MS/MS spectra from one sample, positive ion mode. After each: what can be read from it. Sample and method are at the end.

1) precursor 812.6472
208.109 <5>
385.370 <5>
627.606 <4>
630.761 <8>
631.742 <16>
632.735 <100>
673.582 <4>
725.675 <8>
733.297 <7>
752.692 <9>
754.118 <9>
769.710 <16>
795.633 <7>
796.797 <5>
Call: The ion is C47H91NO7P+. A better scan would help confirm this. Retention 3872 s.

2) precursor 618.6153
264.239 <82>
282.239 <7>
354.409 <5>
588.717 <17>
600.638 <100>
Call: The ion is C41H80NO2+. A better scan would help confirm this. Some main peaks are unassigned, so the spectrum may be mixed. Retention 3885 s.

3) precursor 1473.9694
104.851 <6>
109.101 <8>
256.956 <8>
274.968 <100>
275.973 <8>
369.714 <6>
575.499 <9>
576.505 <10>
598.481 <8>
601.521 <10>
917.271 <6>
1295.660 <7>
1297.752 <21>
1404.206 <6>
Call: A weak lead: CL 72:7, C81H144O17P2, [M+Na]+. A better scan would help confirm this. Retention 3886 s.
Fragment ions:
- m/z 274.968 C3H10NaO9P2+
- m/z 109.101 C8H13+

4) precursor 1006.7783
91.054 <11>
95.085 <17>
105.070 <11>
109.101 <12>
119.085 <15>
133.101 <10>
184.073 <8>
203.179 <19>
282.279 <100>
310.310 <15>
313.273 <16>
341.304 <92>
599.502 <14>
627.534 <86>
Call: Tentative composition C59H109NO9P+. Retention 3886 s.
Chance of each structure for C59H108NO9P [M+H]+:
- 0.25 CCCCCC=CCC=CCC=CCC=CCCCC(=O)OC(COC(=O)CCCCCCCCCCCCCCCCC)COP(=O)(O)OCCNC(=O)CCCCCCCCCCCCCCC
- 0.20 CCCCCC=CCC=CCC=CCC=CCCCC(=O)OCC(COP(=O)(O)OCCNC(=O)CCCCCCCCCCCCCCC)OC(=O)CCCCCCCCCCCCCCCCC
- 0.55 something else
Fragment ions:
- m/z 627.534 C41H71O4+
- m/z 599.502 C39H67O4+
- m/z 341.304 C21H41O3+
- m/z 313.273 C19H37O3+
- m/z 310.310 C20H40NO+
- m/z 282.279 C18H36NO+
- m/z 203.179 C15H23+
- m/z 184.073 C5H15NO4P+
- m/z 133.101 C10H13+
- m/z 119.085 C9H11+
- m/z 109.101 C8H13+
- m/z 105.070 C8H9+
- m/z 95.085 C7H11+
- m/z 91.054 C7H7+

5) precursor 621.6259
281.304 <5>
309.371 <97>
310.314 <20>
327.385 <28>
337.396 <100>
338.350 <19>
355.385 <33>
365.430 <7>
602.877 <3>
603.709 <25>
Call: The ion is C40H81N2O2+. A better scan would help confirm this. Some main peaks are unassigned, so the spectrum may be mixed. Retention 3888 s.

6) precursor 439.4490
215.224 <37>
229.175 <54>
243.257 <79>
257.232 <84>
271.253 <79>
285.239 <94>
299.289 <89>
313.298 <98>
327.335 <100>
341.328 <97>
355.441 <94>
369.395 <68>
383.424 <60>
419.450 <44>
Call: The ion is C29H59O2+. A better scan would help confirm this. Some main peaks are unassigned, so the spectrum may be mixed. Retention 3891 s.

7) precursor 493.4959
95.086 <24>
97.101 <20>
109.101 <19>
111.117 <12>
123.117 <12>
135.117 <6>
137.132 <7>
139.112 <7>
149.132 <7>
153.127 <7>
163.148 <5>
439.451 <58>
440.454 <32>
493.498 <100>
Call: Tentative composition C33H65O2+. Another ion of the same compound would help confirm this. Retention 3893 s.
Fragment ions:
- m/z 493.498 C33H65O2+ precursor
- m/z 439.451 C29H59O2+ (C4H6 lost)
- m/z 163.148 C12H19+
- m/z 153.127 C10H17O+
- m/z 149.132 C11H17+
- m/z 139.112 C9H15O+
- m/z 137.132 C10H17+
- m/z 135.117 C10H15+
- m/z 123.117 C9H15+
- m/z 111.117 C8H15+
- m/z 109.101 C8H13+
- m/z 97.101 C7H13+
- m/z 95.086 C7H11+

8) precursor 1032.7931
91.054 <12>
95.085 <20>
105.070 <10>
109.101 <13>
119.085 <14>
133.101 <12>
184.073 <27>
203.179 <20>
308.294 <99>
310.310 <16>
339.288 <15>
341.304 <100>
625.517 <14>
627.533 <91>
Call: Tentative composition C61H111NO9P+. Retention 3908 s.
Chance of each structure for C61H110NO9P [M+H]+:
- 0.10 CCC=CCC=CCC=CCC=CCCCCCCC(=O)OCC(COP(=O)(O)OCCNC(=O)CCCCCCCC=CCCCCCCCC)OC(=O)CCCCCCCCCCCCCCCCC
- 0.08 CCC=CCC=CCC=CCC=CCCCCCCC(=O)OC(COC(=O)CCCCCCCCCCCCCCCCC)COP(=O)(O)OCCNC(=O)CCCCCCCCCC=CCCCCCC
- 0.04 CCCCCC=CCC=CCC=CCC=CCCCC(=O)OCC(COP(=O)(O)OCCNC(=O)CCCCCCCCCC=CCCCCCC)OC(=O)CCCCCCCCCCCCCCCCC
- 0.04 CCCCCC=CCC=CCC=CCC=CCCCC(=O)OC(COC(=O)CCCCCCCCCCCCCCCCC)COP(=O)(O)OCCNC(=O)CCCCCCCC=CCCCCCCCC
- 0.04 CCCCCC=CCC=CCC=CCC=CCCCC(=O)OCC(COP(=O)(O)OCCNC(=O)CCCCCCCC=CCCCCCCCC)OC(=O)CCCCCCCCCCCCCCCCC
- 0.70 something else
Fragment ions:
- m/z 627.533 C41H71O4+
- m/z 341.304 C21H41O3+
- m/z 339.288 C21H39O3+
- m/z 310.310 C20H40NO+
- m/z 308.294 C20H38NO+
- m/z 203.179 C15H23+
- m/z 184.073 C5H15NO4P+
- m/z 133.101 C10H13+
- m/z 119.085 C9H11+
- m/z 109.101 C8H13+
- m/z 105.070 C8H9+
- m/z 95.085 C7H11+
- m/z 91.054 C7H7+

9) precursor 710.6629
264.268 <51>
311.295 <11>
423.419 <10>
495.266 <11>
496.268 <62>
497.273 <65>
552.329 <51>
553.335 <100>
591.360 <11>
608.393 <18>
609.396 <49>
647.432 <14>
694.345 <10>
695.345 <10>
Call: No confident formula. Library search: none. Retention 3934 s.

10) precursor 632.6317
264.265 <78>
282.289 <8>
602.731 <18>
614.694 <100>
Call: Tentative composition C42H82NO2+. A better scan would help confirm this. Some main peaks are unassigned, so the spectrum may be mixed. Retention 3937 s.

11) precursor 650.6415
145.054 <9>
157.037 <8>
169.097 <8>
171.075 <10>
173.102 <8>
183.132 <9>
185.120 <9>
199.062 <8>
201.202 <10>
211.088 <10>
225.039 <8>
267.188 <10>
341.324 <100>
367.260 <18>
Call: Tentative composition C42H84NO3+. A better scan would help confirm this. Some main peaks are unassigned, so the spectrum may be mixed. Retention 3939 s.

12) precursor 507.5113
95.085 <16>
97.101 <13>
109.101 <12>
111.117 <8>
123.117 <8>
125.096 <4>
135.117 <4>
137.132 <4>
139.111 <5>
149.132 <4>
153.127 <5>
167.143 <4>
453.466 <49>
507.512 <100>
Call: Tentative composition C34H67O2+. Retention 3945 s.
Fragment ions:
- m/z 507.512 C34H67O2+ precursor
- m/z 453.466 C30H61O2+ (C4H6 lost)
- m/z 167.143 C11H19O+
- m/z 153.127 C10H17O+
- m/z 149.132 C11H17+
- m/z 139.111 C9H15O+
- m/z 137.132 C10H17+
- m/z 135.117 C10H15+
- m/z 125.096 C8H13O+
- m/z 123.117 C9H15+
- m/z 111.117 C8H15+
- m/z 109.101 C8H13+
- m/z 97.101 C7H13+
- m/z 95.085 C7H11+

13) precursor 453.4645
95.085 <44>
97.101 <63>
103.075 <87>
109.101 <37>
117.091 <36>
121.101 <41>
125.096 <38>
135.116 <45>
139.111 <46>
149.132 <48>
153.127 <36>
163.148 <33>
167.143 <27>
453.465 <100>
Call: [M+H]+ of C30H60O2; a weak lead is methyl nonacosanoate, CCCCCCCCCCCCCCCCCCCCCCCCCCCCC(=O)OC or something close to it. Class: Fatty Acyls. Retention 3950 s.
Chance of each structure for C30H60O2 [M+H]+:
- 0.37 methyl nonacosanoate, CCCCCCCCCCCCCCCCCCCCCCCCCCCCC(=O)OC
- 0.06 ethyl octacosanoate, CCCCCCCCCCCCCCCCCCCCCCCCCCCC(=O)OCC
- 0.04 Octyl docosanoate, CCCCCCCCCCCCCCCCCCCCCC(=O)OCCCCCCCC
- 0.53 something else
Fragment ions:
- m/z 453.465 C30H61O2+ precursor
- m/z 167.143 C11H19O+
- m/z 163.148 C12H19+
- m/z 153.127 C10H17O+
- m/z 149.132 C11H17+
- m/z 139.111 C9H15O+
- m/z 135.116 C10H15+
- m/z 125.096 C8H13O+
- m/z 121.101 C9H13+
- m/z 117.091 C6H13O2+
- m/z 109.101 C8H13+
- m/z 103.075 C5H11O2+
- m/z 97.101 C7H13+
- m/z 95.085 C7H11+

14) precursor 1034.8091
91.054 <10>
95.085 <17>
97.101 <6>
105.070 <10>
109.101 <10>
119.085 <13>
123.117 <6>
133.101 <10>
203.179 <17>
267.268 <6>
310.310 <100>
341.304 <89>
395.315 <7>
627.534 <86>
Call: Fragments with one fitting formula: 133.101 C10H13+, 123.117 C9H15+, 119.085 C9H11+, 109.101 C8H13+, 105.070 C8H9+, 97.101 C7H13+, 95.085 C7H11+, 91.054 C7H7+. No confident formula. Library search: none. Retention 3962 s.

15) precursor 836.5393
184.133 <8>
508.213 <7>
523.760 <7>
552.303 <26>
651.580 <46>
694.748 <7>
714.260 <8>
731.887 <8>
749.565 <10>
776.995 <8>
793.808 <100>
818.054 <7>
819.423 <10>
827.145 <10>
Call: The ion is C46H79NO10P+. A better scan would help confirm this. Retention 3973 s.

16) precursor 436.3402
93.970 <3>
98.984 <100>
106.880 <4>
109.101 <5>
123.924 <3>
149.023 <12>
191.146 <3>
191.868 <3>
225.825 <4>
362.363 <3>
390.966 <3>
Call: Tentative composition C26H46NO4+. A better scan would help confirm this. Some main peaks are unassigned, so the spectrum may be mixed. Retention 3982 s.

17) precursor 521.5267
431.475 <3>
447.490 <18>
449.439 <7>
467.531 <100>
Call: Likely inorganic or metal-containing ion. A better scan would help confirm this. Retention 4002 s.

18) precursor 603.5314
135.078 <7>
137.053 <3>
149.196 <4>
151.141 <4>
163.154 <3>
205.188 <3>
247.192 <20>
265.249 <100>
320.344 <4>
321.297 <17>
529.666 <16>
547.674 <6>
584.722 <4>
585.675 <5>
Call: Tentative composition C39H71O4+. Retention 4035 s.

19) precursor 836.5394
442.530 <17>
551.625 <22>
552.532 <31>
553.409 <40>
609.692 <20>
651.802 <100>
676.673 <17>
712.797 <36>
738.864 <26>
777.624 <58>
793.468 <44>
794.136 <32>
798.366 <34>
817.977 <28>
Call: The ion is C46H79NO10P+. A better scan would help confirm this. Retention 4039 s.

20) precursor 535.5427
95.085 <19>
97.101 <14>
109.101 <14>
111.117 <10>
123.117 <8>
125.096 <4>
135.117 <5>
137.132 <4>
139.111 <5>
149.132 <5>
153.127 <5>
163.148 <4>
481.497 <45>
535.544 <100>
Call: Likely inorganic or metal-containing ion. A better scan would help confirm this. Retention 4050 s.

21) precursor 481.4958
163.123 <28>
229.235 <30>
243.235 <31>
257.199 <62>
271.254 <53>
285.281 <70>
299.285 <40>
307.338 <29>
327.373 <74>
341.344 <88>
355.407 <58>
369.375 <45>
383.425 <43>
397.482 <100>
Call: Tentative composition C32H65O2+. A better scan would help confirm this. Some main peaks are unassigned, so the spectrum may be mixed. Retention 4051 s.

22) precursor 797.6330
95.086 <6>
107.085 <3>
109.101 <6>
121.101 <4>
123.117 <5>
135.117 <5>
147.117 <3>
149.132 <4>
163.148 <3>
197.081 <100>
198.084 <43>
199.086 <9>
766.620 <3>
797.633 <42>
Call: Fragments with one fitting formula: 135.117 C10H15+, 109.101 C8H13+, 95.086 C7H11+. No confident formula. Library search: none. Retention 4056 s.

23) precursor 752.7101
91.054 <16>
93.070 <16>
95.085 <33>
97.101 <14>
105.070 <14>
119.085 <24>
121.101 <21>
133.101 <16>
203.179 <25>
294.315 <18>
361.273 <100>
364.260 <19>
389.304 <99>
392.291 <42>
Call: Tentative composition C47H94NO5+. Retention 4066 s.
Fragment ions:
- m/z 389.304 C25H41O3+
- m/z 361.273 C23H37O3+
- m/z 294.315 C20H40N+
- m/z 203.179 C15H23+
- m/z 133.101 C10H13+
- m/z 121.101 C9H13+
- m/z 119.085 C9H11+
- m/z 105.070 C8H9+
- m/z 97.101 C7H13+
- m/z 95.085 C7H11+
- m/z 93.070 C7H9+
- m/z 91.054 C7H7+

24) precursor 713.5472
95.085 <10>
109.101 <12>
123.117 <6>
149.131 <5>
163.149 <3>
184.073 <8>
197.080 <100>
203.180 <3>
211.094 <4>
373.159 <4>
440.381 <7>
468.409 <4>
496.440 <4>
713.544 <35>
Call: Fragments with one fitting formula: 123.117 C9H15+, 109.101 C8H13+, 95.085 C7H11+. No confident formula. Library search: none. Retention 4068 s.

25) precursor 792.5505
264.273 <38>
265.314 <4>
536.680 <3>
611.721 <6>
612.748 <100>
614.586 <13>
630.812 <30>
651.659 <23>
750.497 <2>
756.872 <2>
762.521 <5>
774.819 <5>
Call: Tentative composition C45H79NO8P+. Some main peaks are unassigned, so the spectrum may be mixed. Retention 4074 s.

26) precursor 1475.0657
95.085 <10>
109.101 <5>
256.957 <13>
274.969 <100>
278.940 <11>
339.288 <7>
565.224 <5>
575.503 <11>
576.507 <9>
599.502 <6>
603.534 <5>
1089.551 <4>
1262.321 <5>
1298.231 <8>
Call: Tentative composition C81H154NO17P2+. A better scan would help confirm this. Retention 4076 s.
Fragment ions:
- m/z 339.288 C21H39O3+
- m/z 256.957 C4H4NO10P+•
- m/z 109.101 C8H13+
- m/z 95.085 C7H11+

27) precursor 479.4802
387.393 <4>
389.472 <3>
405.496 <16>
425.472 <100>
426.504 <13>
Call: Tentative composition C32H63O2+. Retention 4078 s.
Fragment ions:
- m/z 425.472 C29H61O+ (C3H2O lost)

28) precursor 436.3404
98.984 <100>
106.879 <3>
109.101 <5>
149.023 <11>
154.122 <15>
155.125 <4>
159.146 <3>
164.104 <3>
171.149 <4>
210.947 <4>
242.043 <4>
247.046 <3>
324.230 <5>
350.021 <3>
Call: Tentative composition C26H46NO4+. A better scan would help confirm this. Some main peaks are unassigned, so the spectrum may be mixed. Retention 4080 s.

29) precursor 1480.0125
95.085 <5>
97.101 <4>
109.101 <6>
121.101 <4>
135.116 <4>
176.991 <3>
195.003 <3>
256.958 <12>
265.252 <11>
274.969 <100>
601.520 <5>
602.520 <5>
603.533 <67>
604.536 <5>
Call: C81H150NaO17P2+; most likely C81H150O17P2 as [M+Na]+. No structure assigned. Class: Glycerophospholipids. Retention 4091 s.
Fragment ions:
- m/z 274.969 C3H10NaO9P2+
- m/z 265.252 C18H33O+
- m/z 256.958 C3H8NaO8P2+
- m/z 135.116 C10H15+
- m/z 121.101 C9H13+
- m/z 109.101 C8H13+
- m/z 95.085 C7H11+

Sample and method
Source: Mus musculus
Instrument: LTQ Orbitrap Velos
Preparation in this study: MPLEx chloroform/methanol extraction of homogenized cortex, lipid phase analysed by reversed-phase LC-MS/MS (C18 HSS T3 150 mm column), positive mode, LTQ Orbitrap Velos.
Strain: C57BL/6J
Method: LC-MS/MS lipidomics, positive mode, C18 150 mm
Treatment: West Nile virus E218A mutant
Extract: MPLEx chloroform/methanol, lipid phase
Material: brain cortex
Time: 6 days
Dataset: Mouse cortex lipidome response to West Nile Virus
